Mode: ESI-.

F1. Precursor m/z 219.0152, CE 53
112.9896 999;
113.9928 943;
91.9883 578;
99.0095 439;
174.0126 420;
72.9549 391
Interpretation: Composition C7H7O8-; not identified further. This scan alone may not settle the call. Much of the strong signal is not assigned to this ion. Eluted at 2.1 min.

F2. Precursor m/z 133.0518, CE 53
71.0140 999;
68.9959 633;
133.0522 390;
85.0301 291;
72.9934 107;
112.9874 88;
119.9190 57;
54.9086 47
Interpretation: Low-mass fragments fit 72.9934 C2HO3-, 71.0140 C3H3O2-. No confident formula. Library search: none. Eluted at 2.2 min.

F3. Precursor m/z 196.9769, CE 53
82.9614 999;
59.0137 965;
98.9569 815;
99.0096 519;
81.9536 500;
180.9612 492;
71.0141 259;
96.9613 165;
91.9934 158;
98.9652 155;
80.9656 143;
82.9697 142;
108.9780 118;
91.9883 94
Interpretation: Low-mass fragments fit 71.0141 C3H3O2-, 59.0137 C2H3O2-. No confident formula. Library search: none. Eluted at 2.5 min.

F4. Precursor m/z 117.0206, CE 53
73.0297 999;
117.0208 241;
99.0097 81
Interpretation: Tentative composition C5HN4-. Another ion of the same compound would help confirm this. Eluted at 2.2 min.

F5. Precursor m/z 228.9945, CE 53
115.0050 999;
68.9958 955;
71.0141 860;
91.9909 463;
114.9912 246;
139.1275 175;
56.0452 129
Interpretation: Composition C4H3F6O4-; not identified further. Class: Organooxygen compounds. This scan alone may not settle the call. Eluted at 2.3 min.
Peak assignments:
- 71.0141: C3H3O2-
- 68.9958: CF3-

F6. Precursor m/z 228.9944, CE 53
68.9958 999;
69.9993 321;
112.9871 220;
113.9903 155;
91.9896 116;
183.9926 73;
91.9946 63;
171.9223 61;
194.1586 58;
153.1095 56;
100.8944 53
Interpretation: Composition C4H3F6O4-; not identified further. Class: Organooxygen compounds. This scan alone may not settle the call. Eluted at 2.2 min.
Peak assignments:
- 68.9958: CF3-

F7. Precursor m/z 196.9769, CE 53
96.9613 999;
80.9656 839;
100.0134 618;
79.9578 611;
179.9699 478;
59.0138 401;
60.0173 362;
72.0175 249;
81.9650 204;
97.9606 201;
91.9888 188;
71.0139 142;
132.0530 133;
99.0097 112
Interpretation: Low-mass fragments fit 71.0139 C3H3O2-, 59.0138 C2H3O2-. No confident formula. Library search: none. Eluted at 2.4 min.

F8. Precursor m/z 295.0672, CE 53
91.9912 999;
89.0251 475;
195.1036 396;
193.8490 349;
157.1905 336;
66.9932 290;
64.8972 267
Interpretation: Tentative composition C10H15O10-. This scan alone may not settle the call. Much of the strong signal is not assigned to this ion. Eluted at 2.2 min.

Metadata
Source: Mus musculus
Acquired on: Thermo Q Exactive Orbitrap
Study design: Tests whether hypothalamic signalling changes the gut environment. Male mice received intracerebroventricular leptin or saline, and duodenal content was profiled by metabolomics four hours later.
Sample metadata: material: duodenum intestinal content; time: 4 h after injection; treatment: vehicle (saline); sample source: Intestinal content; chromatography: HILIC; Merck SeQuant ZIC-HILIC (150 x 2.1 mm, 5 µm)
Dataset: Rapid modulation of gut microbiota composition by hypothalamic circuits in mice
